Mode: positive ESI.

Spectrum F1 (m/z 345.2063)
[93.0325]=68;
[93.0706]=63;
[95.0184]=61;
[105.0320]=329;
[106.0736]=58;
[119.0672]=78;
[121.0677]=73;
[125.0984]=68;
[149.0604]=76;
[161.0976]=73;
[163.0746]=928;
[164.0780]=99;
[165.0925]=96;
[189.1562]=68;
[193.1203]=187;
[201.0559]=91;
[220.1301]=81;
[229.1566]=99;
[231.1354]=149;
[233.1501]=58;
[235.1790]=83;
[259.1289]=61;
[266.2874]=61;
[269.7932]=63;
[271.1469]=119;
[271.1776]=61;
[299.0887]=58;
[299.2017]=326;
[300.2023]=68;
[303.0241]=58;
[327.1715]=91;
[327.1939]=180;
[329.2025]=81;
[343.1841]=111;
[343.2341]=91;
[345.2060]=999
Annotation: C21H29O4+; most likely C21H28O4 as [M+H]+. No structure assigned. Estimated probability 0.76. Observed at 5.9 min.
Peak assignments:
- 345.2060 C21H29O4+ (precursor)
- 327.1939 C21H27O3+ (loss of H2O)
- 299.2017 C20H27O2+ (loss of CH2O2)
- 163.0746 C10H11O2+
- 149.0604 C9H9O2+
- 93.0706 C7H9+
- 93.0325 C6H5O+
Candidates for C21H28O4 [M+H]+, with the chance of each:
- 11-Nor-9-carboxy-.DELTA.9-THC, CCCCCc1cc(O)c2c(c1)OC(C)(C)C1CCC(C(=O)O)=CC21: 0.26
- CCCCCc1cc(O)c2c(c1)OC(C)(C)C1CC=C(C(=O)O)CC21: 0.09
- CCCC(C)c1cc(O)c2c(c1)OC(C)(C)C1CCC(C(=O)O)=CC21: 0.04
- something else: 0.61

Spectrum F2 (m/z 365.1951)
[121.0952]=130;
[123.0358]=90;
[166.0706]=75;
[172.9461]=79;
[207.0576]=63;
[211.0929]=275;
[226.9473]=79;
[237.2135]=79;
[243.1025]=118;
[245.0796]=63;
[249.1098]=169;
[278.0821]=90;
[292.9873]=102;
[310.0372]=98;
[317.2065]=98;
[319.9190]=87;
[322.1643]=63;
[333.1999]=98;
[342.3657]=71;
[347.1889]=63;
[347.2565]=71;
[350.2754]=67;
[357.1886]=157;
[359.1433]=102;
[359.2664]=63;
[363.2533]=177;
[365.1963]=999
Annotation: Best ion formula, uncertain: C18H30NaO6+. Another ion of the same compound would help confirm this. Observed at 5.2 min.

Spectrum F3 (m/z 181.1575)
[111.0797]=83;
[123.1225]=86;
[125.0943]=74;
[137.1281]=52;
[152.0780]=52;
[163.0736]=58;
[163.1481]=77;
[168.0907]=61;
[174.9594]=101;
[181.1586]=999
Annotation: Best ion formula, uncertain: C12H21O+. This scan alone may not settle the call. Observed at 5.1 min.

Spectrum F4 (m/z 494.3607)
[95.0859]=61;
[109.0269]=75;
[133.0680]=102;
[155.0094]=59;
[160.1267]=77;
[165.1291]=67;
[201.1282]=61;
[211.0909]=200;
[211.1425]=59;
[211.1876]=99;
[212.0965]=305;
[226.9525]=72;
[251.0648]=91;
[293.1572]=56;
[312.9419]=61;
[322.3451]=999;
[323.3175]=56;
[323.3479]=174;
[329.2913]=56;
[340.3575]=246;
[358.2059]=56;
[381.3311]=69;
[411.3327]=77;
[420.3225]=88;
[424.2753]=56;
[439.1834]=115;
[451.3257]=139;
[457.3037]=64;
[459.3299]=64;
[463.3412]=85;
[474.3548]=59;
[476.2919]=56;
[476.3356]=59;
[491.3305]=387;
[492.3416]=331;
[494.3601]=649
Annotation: Best ion formula, uncertain: C25H53NO6P+. Estimated probability 0.63. Observed at 7.1 min.
Peak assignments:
- 494.3601 C25H53NO6P+ (precursor)
- 420.3225 C22H47NO4P+ (loss of C3H6O2)
- 340.3575 C22H46NO+
- 322.3451 C22H44N+
- 201.1282 C14H17O+
- 155.0094 C3H8O5P+
- 95.0859 C7H11+

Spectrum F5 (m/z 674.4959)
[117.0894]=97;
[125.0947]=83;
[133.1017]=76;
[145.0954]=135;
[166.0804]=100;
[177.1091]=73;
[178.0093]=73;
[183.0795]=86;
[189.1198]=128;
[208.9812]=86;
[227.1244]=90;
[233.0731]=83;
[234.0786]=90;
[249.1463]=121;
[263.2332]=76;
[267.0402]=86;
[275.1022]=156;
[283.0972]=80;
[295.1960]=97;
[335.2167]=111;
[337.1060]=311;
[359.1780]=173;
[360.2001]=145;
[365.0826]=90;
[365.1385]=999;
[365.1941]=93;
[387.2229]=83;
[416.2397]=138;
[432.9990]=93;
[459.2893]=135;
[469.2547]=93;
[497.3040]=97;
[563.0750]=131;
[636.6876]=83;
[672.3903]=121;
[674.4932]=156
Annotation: Low-mass fragments fit 133.1017 C10H13+. Observed at 5.2 min.

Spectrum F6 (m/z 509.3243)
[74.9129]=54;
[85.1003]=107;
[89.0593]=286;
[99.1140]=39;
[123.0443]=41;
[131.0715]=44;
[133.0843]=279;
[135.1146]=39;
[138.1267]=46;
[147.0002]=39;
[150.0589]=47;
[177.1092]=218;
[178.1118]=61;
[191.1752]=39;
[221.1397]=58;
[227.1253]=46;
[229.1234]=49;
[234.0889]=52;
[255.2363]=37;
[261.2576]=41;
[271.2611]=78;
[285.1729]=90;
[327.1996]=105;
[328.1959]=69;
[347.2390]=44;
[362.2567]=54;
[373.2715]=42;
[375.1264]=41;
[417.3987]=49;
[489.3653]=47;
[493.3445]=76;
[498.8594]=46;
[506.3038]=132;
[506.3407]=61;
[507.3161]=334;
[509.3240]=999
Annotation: Low-mass fragments fit 138.1267 C9H16N+, 123.0443 C7H7O2+, 89.0593 C4H9O2+, 85.1003 C6H13+. Observed at 6.9 min.

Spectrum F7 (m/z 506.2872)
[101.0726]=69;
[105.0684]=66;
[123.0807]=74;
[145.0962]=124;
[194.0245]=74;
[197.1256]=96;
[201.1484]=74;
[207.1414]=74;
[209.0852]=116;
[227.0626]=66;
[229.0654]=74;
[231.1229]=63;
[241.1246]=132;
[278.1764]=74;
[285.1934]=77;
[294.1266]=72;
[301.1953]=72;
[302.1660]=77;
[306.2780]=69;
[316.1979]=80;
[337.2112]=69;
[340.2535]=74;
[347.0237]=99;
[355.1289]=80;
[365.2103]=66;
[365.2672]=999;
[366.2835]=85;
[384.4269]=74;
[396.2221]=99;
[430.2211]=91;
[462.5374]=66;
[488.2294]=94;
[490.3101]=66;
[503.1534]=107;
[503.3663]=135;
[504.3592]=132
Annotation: Best ion formula, uncertain: C24H45NO8P+. Another ion of the same compound would help confirm this. Estimated probability 0.63. Observed at 5.7 min.
Peak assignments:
- 365.2672 C22H37O4+
- 365.2103 C17H34O6P+
- 306.2780 C20H36NO+
- 231.1229 C11H19O5+
- 229.0654 C17H9O+
- 201.1484 C11H21O3+
- 123.0807 C8H11O+

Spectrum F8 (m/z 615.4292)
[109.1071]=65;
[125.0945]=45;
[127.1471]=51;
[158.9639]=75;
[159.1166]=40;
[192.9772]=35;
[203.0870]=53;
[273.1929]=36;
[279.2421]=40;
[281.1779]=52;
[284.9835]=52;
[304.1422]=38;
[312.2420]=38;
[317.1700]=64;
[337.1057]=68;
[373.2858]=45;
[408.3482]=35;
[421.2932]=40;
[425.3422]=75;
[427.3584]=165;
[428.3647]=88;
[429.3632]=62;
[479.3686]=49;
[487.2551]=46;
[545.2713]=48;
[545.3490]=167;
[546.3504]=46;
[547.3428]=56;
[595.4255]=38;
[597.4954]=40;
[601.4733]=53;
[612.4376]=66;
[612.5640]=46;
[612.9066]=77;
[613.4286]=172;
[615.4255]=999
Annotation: Low-mass fragments fit 159.1166 C12H15+, 127.1471 C9H19+. Observed at 7.7 min.

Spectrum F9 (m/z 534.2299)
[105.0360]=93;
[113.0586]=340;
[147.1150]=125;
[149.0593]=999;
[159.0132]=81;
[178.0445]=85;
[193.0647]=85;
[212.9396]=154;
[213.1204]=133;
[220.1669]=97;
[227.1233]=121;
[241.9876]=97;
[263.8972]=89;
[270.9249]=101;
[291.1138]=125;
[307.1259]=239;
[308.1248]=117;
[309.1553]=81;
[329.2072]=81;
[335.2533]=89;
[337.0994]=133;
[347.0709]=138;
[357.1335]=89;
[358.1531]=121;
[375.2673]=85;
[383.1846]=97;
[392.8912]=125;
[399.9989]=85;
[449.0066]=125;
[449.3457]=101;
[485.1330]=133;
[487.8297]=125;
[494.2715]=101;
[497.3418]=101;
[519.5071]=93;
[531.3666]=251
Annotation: Best ion formula, uncertain: C27H36NO10+. This scan alone may not settle the call. Observed at 5.7 min.

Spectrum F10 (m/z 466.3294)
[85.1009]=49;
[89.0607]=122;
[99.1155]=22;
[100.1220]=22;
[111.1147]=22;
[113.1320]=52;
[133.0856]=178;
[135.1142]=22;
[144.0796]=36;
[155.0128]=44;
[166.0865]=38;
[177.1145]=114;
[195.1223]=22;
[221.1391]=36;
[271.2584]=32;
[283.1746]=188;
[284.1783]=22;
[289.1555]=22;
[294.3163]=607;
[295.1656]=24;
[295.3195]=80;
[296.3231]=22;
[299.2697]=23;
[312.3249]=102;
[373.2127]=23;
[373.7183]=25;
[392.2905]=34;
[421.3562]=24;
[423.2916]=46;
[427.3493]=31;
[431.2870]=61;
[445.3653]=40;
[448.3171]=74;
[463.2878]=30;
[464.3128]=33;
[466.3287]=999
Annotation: A weak lead: LPE O-18:1, C23H48NO6P, [M+H]+. Estimated probability 0.66. Observed at 6.5 min.
Peak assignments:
- 466.3287 C23H49NO6P+ (precursor)
- 448.3171 C23H47NO5P+ (loss of H2O)
- 392.2905 C20H43NO4P+ (loss of C3H6O2)
- 312.3249 C20H42NO+
- 294.3163 C20H40N+
- 166.0865 C9H12NO2+
- 113.1320 C8H17+
- 85.1009 C6H13+

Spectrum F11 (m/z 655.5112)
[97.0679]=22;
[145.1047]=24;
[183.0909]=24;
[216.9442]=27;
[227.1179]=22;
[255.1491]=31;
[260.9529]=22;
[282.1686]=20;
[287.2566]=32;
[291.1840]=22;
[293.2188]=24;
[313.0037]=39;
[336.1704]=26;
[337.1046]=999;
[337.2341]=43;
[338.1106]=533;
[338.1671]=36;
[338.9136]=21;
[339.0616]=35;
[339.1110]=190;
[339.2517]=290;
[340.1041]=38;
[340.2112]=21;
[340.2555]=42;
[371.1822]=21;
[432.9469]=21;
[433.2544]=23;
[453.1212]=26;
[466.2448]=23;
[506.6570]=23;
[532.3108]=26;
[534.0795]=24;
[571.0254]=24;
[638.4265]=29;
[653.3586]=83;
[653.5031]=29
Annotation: Composition C36H72NaO8+; not identified further. Observed at 5.5 min.

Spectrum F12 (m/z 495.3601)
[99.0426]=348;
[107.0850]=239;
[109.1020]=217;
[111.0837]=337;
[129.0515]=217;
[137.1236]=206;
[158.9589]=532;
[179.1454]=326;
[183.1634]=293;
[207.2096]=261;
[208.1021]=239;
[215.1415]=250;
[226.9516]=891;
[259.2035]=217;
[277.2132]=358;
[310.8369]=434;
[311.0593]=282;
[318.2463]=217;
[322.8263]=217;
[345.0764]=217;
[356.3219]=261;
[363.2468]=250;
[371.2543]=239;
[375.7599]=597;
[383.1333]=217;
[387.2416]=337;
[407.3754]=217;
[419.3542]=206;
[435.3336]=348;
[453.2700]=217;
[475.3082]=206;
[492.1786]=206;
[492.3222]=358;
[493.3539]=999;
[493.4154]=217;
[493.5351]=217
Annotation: Low-mass fragments fit 109.1020 C8H13+, 107.0850 C8H11+. Observed at 7.8 min.

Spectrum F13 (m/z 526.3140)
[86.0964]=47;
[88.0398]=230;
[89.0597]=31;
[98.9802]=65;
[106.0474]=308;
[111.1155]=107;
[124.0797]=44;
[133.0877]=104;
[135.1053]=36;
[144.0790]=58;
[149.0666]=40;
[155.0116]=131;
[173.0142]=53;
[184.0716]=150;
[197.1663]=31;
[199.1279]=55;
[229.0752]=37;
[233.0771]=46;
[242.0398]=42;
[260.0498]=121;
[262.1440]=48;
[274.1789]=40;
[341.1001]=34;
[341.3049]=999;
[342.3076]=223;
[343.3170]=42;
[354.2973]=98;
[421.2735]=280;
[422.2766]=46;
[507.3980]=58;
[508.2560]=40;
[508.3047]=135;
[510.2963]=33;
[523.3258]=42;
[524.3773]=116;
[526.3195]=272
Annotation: A weak lead: LPS 18:0, C24H48NO9P, [M+H]+. This scan alone may not settle the call. Estimated probability 0.69. Observed at 6.2 min.
Peak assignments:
- 526.3195 C24H49NO9P+ (precursor)
- 508.3047 C24H47NO8P+ (loss of H2O)
- 341.3049 C21H41O3+
- 262.1440 C15H20NO3+
- 233.0771 C6H18O7P+
- 133.0877 C9H11N+•
- 88.0398 C3H6NO2+
- 86.0964 C5H12N+

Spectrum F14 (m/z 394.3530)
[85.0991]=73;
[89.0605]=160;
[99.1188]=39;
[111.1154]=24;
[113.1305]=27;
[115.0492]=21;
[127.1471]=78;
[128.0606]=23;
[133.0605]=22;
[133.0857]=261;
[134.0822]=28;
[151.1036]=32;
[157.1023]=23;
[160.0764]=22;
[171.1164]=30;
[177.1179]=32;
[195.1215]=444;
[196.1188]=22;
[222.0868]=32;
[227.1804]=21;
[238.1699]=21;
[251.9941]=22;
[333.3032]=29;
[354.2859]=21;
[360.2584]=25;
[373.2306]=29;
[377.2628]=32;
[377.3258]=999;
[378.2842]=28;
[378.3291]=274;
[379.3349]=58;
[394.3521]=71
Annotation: C21H48NO5+; most likely C21H44O5 as [M+NH4]+. No structure assigned. Estimated probability 0.87. Observed at 6.7 min.
Peak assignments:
- 394.3521 C21H48NO5+ (precursor)
- 377.3258 C21H45O5+ (loss of NH3)
- 195.1215 C8H19O5+
- 127.1471 C9H19+
Candidates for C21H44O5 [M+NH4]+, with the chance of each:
- 2-[2-[2-(2-tridecoxyethoxy)ethoxy]ethoxy]ethanol, CCCCCCCCCCCCCOCCOCCOCCOCCO: 0.24
- 2-[2-[2-[2-(11-methyldodecoxy)ethoxy]ethoxy]ethoxy]ethanol, CC(C)CCCCCCCCCCOCCOCCOCCOCCO: 0.03
- something else: 0.73

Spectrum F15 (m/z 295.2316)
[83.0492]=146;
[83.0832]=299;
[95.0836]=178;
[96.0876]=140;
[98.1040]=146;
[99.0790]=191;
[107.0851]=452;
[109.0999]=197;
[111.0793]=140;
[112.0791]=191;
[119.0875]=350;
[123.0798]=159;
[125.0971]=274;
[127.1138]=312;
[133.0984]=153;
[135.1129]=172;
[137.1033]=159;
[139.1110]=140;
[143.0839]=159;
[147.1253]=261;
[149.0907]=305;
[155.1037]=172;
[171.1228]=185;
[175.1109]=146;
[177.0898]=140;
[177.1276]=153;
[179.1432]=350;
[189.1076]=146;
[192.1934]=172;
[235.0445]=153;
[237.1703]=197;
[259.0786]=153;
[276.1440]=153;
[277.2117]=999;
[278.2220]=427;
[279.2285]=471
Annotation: Low-mass fragments fit 83.0492 C5H7O+. Observed at 5.1 min.

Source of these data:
Source: Homo sapiens
Instrument: maXis
Study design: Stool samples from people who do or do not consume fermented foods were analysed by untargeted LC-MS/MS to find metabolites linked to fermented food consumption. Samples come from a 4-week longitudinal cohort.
Material: feces
Title: Danone fermentation study
